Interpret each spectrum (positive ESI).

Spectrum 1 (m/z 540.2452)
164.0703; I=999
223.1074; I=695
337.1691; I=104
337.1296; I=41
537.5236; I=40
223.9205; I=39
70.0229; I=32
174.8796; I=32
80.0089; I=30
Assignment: Not annotated. Retention time: 1.9 min.

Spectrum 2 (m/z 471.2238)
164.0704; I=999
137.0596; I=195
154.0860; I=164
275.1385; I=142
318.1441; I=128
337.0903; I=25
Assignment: Candidate ion formulas, none certain: C24H31N4O6+, score 0.18. Retention time: 1.9 min.

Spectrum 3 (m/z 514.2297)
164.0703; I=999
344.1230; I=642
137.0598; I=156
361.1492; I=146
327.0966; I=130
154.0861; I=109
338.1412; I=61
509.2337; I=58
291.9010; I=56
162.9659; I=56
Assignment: Ion formula probably C24H36NO11+. A better scan would help confirm this. Retention time: 1.9 min.
Peak assignments: 137.0598 C8H9O2+; 154.0861 C8H12NO2+; 164.0703 C9H10NO2+; 327.0966 C14H17NO8+•; 361.1492 C16H25O9+

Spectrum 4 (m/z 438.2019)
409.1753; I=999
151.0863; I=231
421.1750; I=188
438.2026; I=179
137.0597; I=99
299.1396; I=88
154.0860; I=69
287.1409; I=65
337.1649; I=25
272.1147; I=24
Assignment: Candidate ion formulas, none certain: C22H29N3NaO5+, score 0.13. Losses from the precursor: NH3 to 421.1750. Retention time: 1.9 min.

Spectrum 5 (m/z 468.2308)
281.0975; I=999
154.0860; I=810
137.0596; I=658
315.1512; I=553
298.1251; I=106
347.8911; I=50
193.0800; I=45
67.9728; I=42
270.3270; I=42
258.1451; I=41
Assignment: Candidate ion formulas, none certain: C26H34N3O3S+, score 0.45. Retention time: 1.9 min.

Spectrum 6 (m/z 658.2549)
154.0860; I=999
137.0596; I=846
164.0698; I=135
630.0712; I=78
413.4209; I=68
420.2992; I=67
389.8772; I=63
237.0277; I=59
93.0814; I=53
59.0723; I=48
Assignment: Ion formula probably C26H44NO18+. A better scan would help confirm this. Retention time: 1.9 min.
Peak assignments: 137.0596 C8H9O2+; 154.0860 C8H12NO2+; 164.0698 C9H10NO2+

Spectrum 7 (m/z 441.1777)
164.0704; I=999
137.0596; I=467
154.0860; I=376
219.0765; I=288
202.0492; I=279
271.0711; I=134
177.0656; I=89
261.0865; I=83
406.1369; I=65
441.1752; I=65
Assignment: Ion C22H25N4O6+, likely [M+H]+ of C22H24N4O6; structure open. Retention time: 1.9 min.
Peak assignments: 137.0596 C8H9O2+; 154.0860 C8H12NO2+; 164.0704 C9H10NO2+; 177.0656 C9H9N2O2+; 202.0492 C11H8NO3+; 219.0765 C11H11N2O3+; 261.0865 C13H13N2O4+; 271.0711 C14H11N2O4+; 441.1752 precursor

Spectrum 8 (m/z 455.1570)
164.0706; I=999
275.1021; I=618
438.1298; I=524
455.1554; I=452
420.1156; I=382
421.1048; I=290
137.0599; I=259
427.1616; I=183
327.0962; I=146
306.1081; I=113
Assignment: Ion formula probably C21H27O11+. A better scan would help confirm this. Some main peaks are unassigned, so the spectrum may be mixed. Retention time: 1.9 min.

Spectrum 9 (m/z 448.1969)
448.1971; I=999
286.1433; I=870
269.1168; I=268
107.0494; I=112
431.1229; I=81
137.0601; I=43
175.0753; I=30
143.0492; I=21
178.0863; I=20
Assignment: [M+H]+ of C23H29NO8; a weak lead is COc1cc2c(cc1O)C(Cc1ccc(OC3OC(CO)C(O)C(O)C3O)cc1)NCC2 or something close to it. Class: Isoquinolines and derivatives. Retention time: 1.9 min.
Peak assignments: 107.0494 C7H7O+; 137.0601 C8H9O2+; 269.1168 C17H17O3+; 286.1433 C17H20NO3+; 448.1971 precursor

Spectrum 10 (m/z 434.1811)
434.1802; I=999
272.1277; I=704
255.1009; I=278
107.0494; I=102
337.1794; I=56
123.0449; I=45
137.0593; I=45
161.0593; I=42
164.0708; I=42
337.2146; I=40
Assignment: [M+H]+ of C22H27NO8; a weak lead is OCC1OC(Oc2ccc(CC3NCCc4cc(O)c(O)cc43)cc2)C(O)C(O)C1O or something close to it. Class: Isoquinolines and derivatives. Retention time: 1.9 min.
Peak assignments: 107.0494 C7H7O+; 123.0449 C7H7O2+; 137.0593 C8H9O2+; 161.0593 C10H9O2+; 164.0708 C9H10NO2+; 255.1009 C16H15O3+; 272.1277 C16H18NO3+; 434.1802 precursor
Ranked candidates for C22H27NO8 [M+H]+: OCC1OC(Oc2ccc(CC3NCCc4cc(O)c(O)cc43)cc2)C(O)C(O)C1O: 0.43; none of these: 0.57

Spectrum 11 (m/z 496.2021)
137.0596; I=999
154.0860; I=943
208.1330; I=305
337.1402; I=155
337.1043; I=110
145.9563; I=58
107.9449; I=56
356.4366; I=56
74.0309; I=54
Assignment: Ion formula probably C20H34NO13+. Retention time: 2.0 min.
Peak assignments: 137.0596 C8H9O2+; 154.0860 C8H12NO2+; 208.1330 C12H18NO2+

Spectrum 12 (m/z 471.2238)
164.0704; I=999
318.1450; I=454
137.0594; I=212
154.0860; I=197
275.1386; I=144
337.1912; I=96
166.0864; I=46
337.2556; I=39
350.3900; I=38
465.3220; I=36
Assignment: Candidate ion formulas, none certain: C24H31N4O6+, score 0.21. Retention time: 2.3 min.

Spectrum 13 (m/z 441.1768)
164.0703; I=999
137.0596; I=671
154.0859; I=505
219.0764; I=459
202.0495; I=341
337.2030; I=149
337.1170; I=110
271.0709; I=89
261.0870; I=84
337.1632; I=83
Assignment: Ion C22H25N4O6+, likely [M+H]+ of C22H24N4O6; structure open. Retention time: 2.3 min.
Peak assignments: 137.0596 C8H9O2+; 154.0859 C8H12NO2+; 164.0703 C9H10NO2+; 202.0495 C11H8NO3+; 219.0764 C11H11N2O3+; 261.0870 C13H13N2O4+; 271.0709 C14H11N2O4+; 337.1170 C19H17N2O4+

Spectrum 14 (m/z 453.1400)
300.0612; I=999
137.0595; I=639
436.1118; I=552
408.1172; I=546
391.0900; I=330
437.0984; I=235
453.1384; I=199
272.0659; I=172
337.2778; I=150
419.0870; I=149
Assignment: Ion formula C21H25O11+; adduct and structure open. A better scan would help confirm this. Retention time: 3.2 min.

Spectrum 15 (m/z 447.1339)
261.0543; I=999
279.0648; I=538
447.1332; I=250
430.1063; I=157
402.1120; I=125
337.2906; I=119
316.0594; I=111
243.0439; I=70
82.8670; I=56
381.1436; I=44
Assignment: Candidate ion formulas, none certain: C28H19N2O4+, score 0.75. Assuming C28H19N2O4+: fragments: 430.1063 C28H16NO4+, 402.1120 C27H16NO3+, 316.0594 C19H10NO4+, 279.0648 C17H11O4+, 261.0543 C17H9O3+. Losses from the precursor: NH3 to 430.1063, CH3NO to 402.1120. Retention time: 3.3 min.

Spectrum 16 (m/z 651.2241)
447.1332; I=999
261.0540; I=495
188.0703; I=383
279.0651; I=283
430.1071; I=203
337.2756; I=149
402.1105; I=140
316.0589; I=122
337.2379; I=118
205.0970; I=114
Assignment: Ion formula probably C26H39N2O17+. This ion alone may not settle the call. Retention time: 3.3 min.
Peak assignments: 188.0703 C11H10NO2+; 205.0970 C11H13N2O2+; 261.0540 C17H9O3+; 279.0651 C17H11O4+; 316.0589 C16H12O7+•; 337.2379 C20H33O4+; 430.1071 C13H22N2O14+•; 447.1332 C15H27O15+

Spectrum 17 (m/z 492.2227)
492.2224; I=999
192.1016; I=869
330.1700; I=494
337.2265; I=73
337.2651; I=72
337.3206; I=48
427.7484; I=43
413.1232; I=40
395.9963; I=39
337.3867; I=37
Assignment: Ion formula probably C25H34NO9+. Retention time: 3.3 min.
Peak assignments: 192.1016 C11H14NO2+; 330.1700 C19H24NO4+; 492.2224 precursor

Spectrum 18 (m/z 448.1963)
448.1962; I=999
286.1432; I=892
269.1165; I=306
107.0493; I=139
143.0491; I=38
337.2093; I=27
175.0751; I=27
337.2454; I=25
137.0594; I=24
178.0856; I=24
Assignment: [M+H]+ of C23H29NO8; a weak lead is COc1cc2c(cc1O)C(Cc1ccc(OC3OC(CO)C(O)C(O)C3O)cc1)NCC2 or something close to it. Class: Isoquinolines and derivatives. Retention time: 3.5 min.
Peak assignments: 107.0493 C7H7O+; 143.0491 C10H7O+; 269.1165 C17H17O3+; 286.1432 C17H20NO3+; 448.1962 precursor

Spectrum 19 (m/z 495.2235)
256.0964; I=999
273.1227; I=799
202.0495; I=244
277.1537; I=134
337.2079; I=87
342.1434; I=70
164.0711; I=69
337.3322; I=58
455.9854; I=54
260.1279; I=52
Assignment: Candidate ion formulas, none certain: C26H31N4O6+, score 0.12. Retention time: 3.6 min.

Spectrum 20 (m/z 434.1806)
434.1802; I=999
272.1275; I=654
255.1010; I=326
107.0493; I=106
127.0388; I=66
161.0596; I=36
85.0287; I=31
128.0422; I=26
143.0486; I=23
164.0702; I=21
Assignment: [M+H]+ of C22H27NO8; a weak lead is OCC1OC(Oc2ccc(CC3NCCc4cc(O)c(O)cc43)cc2)C(O)C(O)C1O or something close to it. Class: Isoquinolines and derivatives. Retention time: 3.7 min.
Peak assignments: 85.0287 C4H5O2+; 107.0493 C7H7O+; 127.0388 C6H7O3+; 161.0596 C10H9O2+; 255.1010 C16H15O3+; 272.1275 C16H18NO3+; 434.1802 precursor
Ranked candidates for C22H27NO8 [M+H]+: OCC1OC(Oc2ccc(CC3NCCc4cc(O)c(O)cc43)cc2)C(O)C(O)C1O: 0.32; none of these: 0.68

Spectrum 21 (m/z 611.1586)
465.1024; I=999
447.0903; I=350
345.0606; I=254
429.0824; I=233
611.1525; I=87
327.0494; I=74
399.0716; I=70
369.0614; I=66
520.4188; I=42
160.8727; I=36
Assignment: Ion formula probably C27H31O16+. Retention time: 3.9 min.
Peak assignments: 327.0494 C17H11O7+; 345.0606 C17H13O8+; 369.0614 C19H13O8+; 399.0716 C20H15O9+; 429.0824 C21H17O10+; 447.0903 C21H19O11+; 465.1024 C21H21O12+

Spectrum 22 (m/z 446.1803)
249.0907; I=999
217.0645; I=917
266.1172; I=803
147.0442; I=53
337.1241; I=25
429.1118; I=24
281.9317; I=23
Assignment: Ion C23H28NO8+, likely [M+H]+ of C23H27NO8; structure open. Class: Aporphines. Retention time: 3.9 min.
Peak assignments: 147.0442 C9H7O2+; 217.0645 C16H9O+; 249.0907 C17H13O2+; 266.1172 C17H16NO2+

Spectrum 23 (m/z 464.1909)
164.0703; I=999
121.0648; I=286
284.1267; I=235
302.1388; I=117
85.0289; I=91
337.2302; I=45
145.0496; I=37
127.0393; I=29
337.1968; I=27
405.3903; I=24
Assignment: Ion formula probably C23H30NO9+. A better scan would help confirm this. Retention time: 4.0 min.
Peak assignments: 85.0289 C4H5O2+; 121.0648 C8H9O+; 164.0703 C9H10NO2+; 284.1267 C14H20O6+•; 302.1388 C17H20NO4+

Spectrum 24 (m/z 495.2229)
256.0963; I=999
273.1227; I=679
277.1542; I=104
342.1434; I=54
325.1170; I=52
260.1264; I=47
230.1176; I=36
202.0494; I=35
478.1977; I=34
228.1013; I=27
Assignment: Candidate ion formulas, none certain: C26H31N4O6+, score 0.19. Retention time: 4.1 min.

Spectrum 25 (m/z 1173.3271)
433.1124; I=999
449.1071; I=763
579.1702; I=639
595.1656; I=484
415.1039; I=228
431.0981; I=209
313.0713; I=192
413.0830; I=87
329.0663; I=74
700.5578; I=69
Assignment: Ion formula probably C72H53O16+. This ion alone may not settle the call. Retention time: 4.1 min.
Peak assignments: 313.0713 C17H13O6+; 329.0663 C17H13O7+; 415.1039 C21H19O9+; 431.0981 C21H19O10+; 433.1124 C21H21O10+; 449.1071 C21H21O11+

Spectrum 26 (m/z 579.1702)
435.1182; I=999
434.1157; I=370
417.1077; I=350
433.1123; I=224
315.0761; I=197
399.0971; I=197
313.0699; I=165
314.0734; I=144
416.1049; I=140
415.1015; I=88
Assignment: Ion formula C27H31O14+; adduct and structure open. Some main peaks are unassigned, so the spectrum may be mixed. Retention time: 4.3 min.

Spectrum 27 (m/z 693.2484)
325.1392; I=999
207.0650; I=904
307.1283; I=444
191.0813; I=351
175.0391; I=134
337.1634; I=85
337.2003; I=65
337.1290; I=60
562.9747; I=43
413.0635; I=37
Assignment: Ion formula probably C32H41N2O15+. Retention time: 4.4 min.
Peak assignments: 175.0391 C10H7O3+; 191.0813 C10H11N2O2+; 207.0650 C11H11O4+; 307.1283 C15H19N2O5+; 325.1392 C15H21N2O6+; 337.1290 C17H21O7+; 337.1634 C18H25O6+; 337.2003 C19H29O5+

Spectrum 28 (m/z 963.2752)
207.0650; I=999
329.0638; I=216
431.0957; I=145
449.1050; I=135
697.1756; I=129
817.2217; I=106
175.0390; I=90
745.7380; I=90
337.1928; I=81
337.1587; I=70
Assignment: [M+H]+ of C44H50O24; a weak lead is 4'-O-beta-glucosyl-7-O-(6-O-sinapoylglucosyl)isovitexin, COc1cc(C=CC(=O)OCC2OC(Oc3cc4oc(-c5ccc(OC6OC(CO)C(O)C(O)C6O)cc5)cc(=O)c4c(O)c3C3OC(CO)C(O)C(O)C3O)C(O)C(O)C2O)cc(OC)c1O or something close to it. Retention time: 4.4 min.
Peak assignments: 175.0390 C10H7O3+; 207.0650 C11H11O4+; 337.1587 C25H21O+; 431.0957 C21H19O10+; 697.1756 C34H33O16+; 817.2217 C38H41O20+
Ranked candidates for C44H50O24 [M+H]+: 4'-O-beta-glucosyl-7-O-(6-O-sinapoylglucosyl)isovitexin, COc1cc(C=CC(=O)OCC2OC(Oc3cc4oc(-c5ccc(OC6OC(CO)C(O)C(O)C6O)cc5)cc(=O)c4c(O)c3C3OC(CO)C(O)C(O)C3O)C(O)C(O)C2O)cc(OC)c1O: 0.34; COc1cc(C=CC(=O)OCC2OC(Oc3c(-c4ccc(O)c(O)c4)oc4cc(OC5OC(C)C(O)C(O)C5O)cc(O)c4c3=O)C(OC3OC(C)C(O)C(O)C3O)C(O)C2O)cc(OC)c1O: 0.04; none of these: 0.62

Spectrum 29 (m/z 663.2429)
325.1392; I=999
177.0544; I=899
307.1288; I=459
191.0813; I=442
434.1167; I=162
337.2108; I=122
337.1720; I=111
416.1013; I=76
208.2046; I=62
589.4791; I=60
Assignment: Ion C31H39N2O14+, likely [M+H]+ of C31H38N2O14; structure open. Retention time: 4.5 min.
Peak assignments: 177.0544 C10H9O3+; 191.0813 C10H11N2O2+; 307.1288 C15H19N2O5+; 325.1392 C15H21N2O6+; 337.1720 C24H21N2+; 337.2108 C18H29N2O4+; 434.1167 C16H22N2O12+•

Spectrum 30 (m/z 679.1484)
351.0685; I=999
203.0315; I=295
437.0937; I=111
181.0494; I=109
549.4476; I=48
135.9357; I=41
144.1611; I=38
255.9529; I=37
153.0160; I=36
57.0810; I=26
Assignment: Ion formula probably C28H32NaO18+. Retention time: 4.5 min.
Peak assignments: 181.0494 C9H9O4+; 203.0315 C9H8NaO4+; 351.0685 C14H16NaO9+; 437.0937 C16H21O14+

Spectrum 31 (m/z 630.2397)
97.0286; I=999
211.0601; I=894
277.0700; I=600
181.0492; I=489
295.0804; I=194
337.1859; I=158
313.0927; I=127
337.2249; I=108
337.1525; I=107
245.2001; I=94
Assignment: [M+NH4]+ of C28H36O15; a weak lead is Eryciboside h, COc1cc(C(=O)OCC2(O)COC(OCC3OC(OCCc4ccc(O)cc4)C(O)C(O)C3O)C2O)cc(OC)c1O or something close to it. Class: Tannins. Retention time: 4.5 min.
Peak assignments: 97.0286 C5H5O2+; 181.0492 C9H9O4+; 211.0601 C10H11O5+; 277.0700 C14H13O6+; 295.0804 C14H15O7+; 313.0927 C14H17O8+; 337.1525 C17H23NO6+•; 337.1859 C15H29O8+; 337.2249 C19H31NO4+•
Ranked candidates for C28H36O15 [M+NH4]+: COc1cc(C(=O)OCC2(O)COC(OC3C(OCCc4ccc(O)cc4)OC(CO)C(O)C3O)C2O)cc(OC)c1O: 0.24; Eryciboside h, COc1cc(C(=O)OCC2(O)COC(OCC3OC(OCCc4ccc(O)cc4)C(O)C(O)C3O)C2O)cc(OC)c1O: 0.19; none of these: 0.57

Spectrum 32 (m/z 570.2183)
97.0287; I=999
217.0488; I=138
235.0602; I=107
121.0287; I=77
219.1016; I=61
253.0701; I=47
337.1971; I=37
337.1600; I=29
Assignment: [M+NH4]+ of C26H32O13; a weak lead is O=C(OCC1(O)COC(OC2C(Oc3ccc(CCO)cc3)OC(CO)C(O)C2O)C1O)c1ccc(O)cc1 or something close to it. Class: Organooxygen compounds. Retention time: 4.5 min.
Peak assignments: 97.0287 C5H5O2+; 121.0287 C7H5O2+; 217.0488 C12H9O4+; 219.1016 C13H15O3+; 235.0602 C12H11O5+; 253.0701 C12H13O6+

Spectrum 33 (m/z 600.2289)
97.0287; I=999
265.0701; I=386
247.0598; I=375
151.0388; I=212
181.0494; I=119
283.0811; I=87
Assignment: [M+NH4]+ of C27H34O14; a weak lead is COc1cc(C(=O)OCC2(O)COC(OC3C(OCCc4ccc(O)cc4)OC(CO)C(O)C3O)C2O)ccc1O or something close to it. Class: Tannins. Retention time: 4.6 min.
Peak assignments: 97.0287 C5H5O2+; 151.0388 C8H7O3+; 181.0494 C9H9O4+; 247.0598 C13H11O5+; 265.0701 C13H13O6+; 283.0811 C13H15O7+
Ranked candidates for C27H34O14 [M+NH4]+: COc1cc(C(=O)OCC2(O)COC(OC3C(OCCc4ccc(O)cc4)OC(CO)C(O)C3O)C2O)ccc1O: 0.34; COc1cc(C(=O)OCC2(O)COC(OCC3OC(OCCc4ccc(O)cc4)C(O)C(O)C3O)C2O)ccc1O (in silico): 0.06; none of these: 0.60

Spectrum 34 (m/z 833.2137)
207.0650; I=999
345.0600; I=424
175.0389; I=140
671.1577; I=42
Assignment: Ion formula probably C38H41O21+. Retention time: 4.6 min.
Peak assignments: 175.0389 C10H7O3+; 207.0650 C11H11O4+; 345.0600 C17H13O8+

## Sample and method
Sample origin: Piper nigrum
Instrument: Orbitrap Fusion
This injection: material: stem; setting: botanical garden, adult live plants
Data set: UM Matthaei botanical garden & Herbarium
